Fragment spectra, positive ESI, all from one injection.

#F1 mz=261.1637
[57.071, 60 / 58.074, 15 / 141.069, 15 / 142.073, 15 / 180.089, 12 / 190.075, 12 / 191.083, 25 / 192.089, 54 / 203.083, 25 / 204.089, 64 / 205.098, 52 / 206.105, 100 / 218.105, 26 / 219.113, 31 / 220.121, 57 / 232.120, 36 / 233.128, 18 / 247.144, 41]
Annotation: Composition C20H21+; not identified further. This scan alone may not settle the call. Much of the strong signal is not assigned to this ion. RT = 398 s

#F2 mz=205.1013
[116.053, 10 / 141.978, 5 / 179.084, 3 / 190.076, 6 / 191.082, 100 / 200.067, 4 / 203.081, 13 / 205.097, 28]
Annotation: Composition C16H13+; not identified further. May be an in-source fragment. Much of the strong signal is not assigned to this ion. RT = 398 s

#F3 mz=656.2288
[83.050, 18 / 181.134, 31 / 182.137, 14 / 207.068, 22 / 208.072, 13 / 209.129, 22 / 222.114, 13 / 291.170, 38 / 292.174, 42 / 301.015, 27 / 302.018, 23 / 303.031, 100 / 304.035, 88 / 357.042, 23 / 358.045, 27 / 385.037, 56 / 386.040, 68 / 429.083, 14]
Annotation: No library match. Formula: undetermined. Low-mass fragments fit 83.050 C5H7O+. RT = 393 s

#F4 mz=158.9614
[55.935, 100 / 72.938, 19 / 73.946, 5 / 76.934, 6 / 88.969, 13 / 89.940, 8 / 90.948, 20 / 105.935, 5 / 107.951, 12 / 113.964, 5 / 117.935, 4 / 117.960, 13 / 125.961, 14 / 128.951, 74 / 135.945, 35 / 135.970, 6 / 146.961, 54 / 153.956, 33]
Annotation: Reads as inorganic or metal-containing ion. (p = 0.80). RT = 399 s

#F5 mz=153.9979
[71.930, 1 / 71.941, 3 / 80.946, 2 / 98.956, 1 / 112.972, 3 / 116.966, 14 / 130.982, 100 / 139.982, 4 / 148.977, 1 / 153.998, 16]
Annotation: Reads as inorganic or metal-containing ion. (p = 0.80). RT = 399 s

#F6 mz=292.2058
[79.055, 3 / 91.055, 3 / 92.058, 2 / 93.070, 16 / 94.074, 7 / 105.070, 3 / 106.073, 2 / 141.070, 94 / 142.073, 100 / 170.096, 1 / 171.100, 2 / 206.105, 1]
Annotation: Composition C21H26N+; not identified further. Likely class: Naphthalenes. (p = 1.00). RT = 395 s.
Fragment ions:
  93.070 = C7H9+
  141.070 = C11H9+

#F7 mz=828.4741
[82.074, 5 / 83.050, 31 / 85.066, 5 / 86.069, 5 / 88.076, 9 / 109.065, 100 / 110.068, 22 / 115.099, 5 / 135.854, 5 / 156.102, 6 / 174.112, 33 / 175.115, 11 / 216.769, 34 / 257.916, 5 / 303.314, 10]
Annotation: [M+H]+ of C42H69NO15, probably josamycin, COC1C(OC(C)=O)CC(=O)OC(C)CC=CC=CC(O)C(C)CC(CC=O)C1OC1OC(C)C(OC2CC(C)(O)C(OC(=O)CC(C)C)C(C)O2)C(N(C)C)C1O. Likely class: Carboxylic acids and derivatives. (p = 0.75). RT = 398 s.
Chance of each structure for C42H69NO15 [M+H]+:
  josamycin, COC1C(OC(C)=O)CC(=O)OC(C)CC=CC=CC(O)C(C)CC(CC=O)C1OC1OC(C)C(OC2CC(C)(O)C(OC(=O)CC(C)C)C(C)O2)C(N(C)C)C1O 75%
  COC1C(OC(C)=O)CC(=O)OC(C)CC(O)C=CC=CC(C)CC(CC=O)C1OC1OC(C)C(OC2CC(C)(O)C(OC(=O)CC(C)C)C(C)O2)C(N(C)C)C1O 5%
  other 20%
Fragment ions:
  83.050 = C5H7O+
  88.076 = C4H10NO+
  109.065 = C7H9O+
  156.102 = C8H14NO2+
  174.112 = C8H16NO3+

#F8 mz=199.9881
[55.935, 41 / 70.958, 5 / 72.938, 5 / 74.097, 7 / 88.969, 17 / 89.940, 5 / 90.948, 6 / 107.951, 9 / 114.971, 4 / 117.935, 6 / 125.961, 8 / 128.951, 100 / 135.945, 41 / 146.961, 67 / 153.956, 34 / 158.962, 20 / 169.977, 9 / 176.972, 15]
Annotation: Reads as inorganic or metal-containing ion. (p = 0.80). RT = 395 s

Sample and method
Instrument: Q Exactive HF
Preparation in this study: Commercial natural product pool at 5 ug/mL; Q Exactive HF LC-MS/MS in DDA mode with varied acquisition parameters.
Dose: 5 ug/mL
Material: commercial natural products pool
Method: DDA, monoisotopic selection off
Dataset: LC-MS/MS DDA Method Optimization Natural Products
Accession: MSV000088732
